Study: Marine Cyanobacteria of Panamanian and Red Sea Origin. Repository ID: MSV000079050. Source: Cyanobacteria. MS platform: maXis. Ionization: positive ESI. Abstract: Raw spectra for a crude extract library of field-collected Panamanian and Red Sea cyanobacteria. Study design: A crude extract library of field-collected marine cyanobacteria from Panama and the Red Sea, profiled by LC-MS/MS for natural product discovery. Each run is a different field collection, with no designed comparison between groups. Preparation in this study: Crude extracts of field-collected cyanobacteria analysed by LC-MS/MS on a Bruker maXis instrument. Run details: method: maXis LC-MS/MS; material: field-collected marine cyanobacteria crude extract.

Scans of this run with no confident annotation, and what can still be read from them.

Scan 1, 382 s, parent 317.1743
strong (>30%): 149.061 [C9H9O2+ (loss of C8H17NaO2)] 317.174 [C17H26NaO4+ precursor]
medium (5-30%): 105.033 149.088 150.063 151.068 158.160 172.087 196.084 217.117 239.078 278.173 294.234 315.161
Call: Tentative composition C17H26NaO4+. (p = 0.67)

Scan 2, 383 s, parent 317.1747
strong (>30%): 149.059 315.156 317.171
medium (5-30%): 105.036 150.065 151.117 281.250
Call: Tentative composition C17H26NaO4+. (p = 0.67)

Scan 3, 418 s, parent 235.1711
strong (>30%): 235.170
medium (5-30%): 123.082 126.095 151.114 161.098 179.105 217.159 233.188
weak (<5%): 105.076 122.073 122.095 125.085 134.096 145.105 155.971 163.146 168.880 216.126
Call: Tentative composition C15H23O2+. A better scan would help confirm this.

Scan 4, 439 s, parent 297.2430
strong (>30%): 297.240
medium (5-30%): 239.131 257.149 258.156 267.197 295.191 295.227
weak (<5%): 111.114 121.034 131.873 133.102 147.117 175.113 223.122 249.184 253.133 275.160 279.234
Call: Tentative composition C18H33O3+.

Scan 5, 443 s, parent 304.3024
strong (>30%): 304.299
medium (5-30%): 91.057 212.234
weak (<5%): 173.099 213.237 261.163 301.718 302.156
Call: Tentative composition C21H38N+.

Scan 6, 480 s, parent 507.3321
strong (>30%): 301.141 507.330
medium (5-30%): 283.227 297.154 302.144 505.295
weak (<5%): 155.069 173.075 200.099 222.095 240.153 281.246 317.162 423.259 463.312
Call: Ion formula C29H47O7+; adduct and structure open. A better scan would help confirm this. Much of the strong signal is not assigned to this ion.

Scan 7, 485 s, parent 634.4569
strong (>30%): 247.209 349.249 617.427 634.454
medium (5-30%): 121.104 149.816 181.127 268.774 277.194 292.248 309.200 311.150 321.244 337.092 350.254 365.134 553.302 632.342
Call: Tentative composition C33H64NO10+. A better scan would help confirm this.

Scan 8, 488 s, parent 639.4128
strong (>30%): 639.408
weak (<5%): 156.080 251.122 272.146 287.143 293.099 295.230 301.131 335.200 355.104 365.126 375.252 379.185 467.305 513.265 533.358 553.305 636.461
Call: Tentative composition C33H60NaO10+. This ion alone may not settle the call.

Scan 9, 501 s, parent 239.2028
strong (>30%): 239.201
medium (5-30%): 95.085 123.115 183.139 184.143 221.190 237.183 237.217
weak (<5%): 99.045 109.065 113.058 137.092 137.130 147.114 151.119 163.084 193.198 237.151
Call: Tentative composition C15H27O2+.

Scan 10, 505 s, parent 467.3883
strong (>30%): 245.188
medium (5-30%): 246.190 263.197 [C15H28NaO2+]
Call: Tentative composition C30H52NaO2+. (p = 0.85)

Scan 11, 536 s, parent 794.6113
strong (>30%): 184.074 794.601 [C46H85NO7P+ precursor]
medium (5-30%): 185.077 186.076 539.281 540.295
weak (<5%): 125.002 237.253 279.146 311.263 312.260 313.273 [C19H37O3+] 487.371 547.486 549.491 [C35H65O4+] 550.492 613.553 732.517
Call: Likely formula C46H84NO7P ([M+H]+, ion C46H85NO7P+). Class: Glycerophospholipids. (p = 0.81)

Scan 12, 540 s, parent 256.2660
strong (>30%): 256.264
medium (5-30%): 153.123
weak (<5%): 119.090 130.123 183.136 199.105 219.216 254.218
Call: Tentative composition C16H34NO+. A better scan would help confirm this.

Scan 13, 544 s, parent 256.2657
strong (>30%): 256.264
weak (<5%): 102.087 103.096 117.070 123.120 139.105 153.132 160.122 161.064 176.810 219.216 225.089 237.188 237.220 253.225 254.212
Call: Tentative composition C16H34NO+. A better scan would help confirm this.

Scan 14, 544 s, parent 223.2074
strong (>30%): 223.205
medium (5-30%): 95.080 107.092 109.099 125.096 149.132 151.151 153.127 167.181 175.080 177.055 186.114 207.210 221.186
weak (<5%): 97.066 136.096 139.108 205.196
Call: Ion formula C15H27O+; adduct and structure open.

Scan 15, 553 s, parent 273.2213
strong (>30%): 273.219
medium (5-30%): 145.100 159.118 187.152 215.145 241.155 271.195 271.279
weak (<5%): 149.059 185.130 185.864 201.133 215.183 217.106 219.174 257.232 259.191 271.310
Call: Tentative composition C19H29O+.
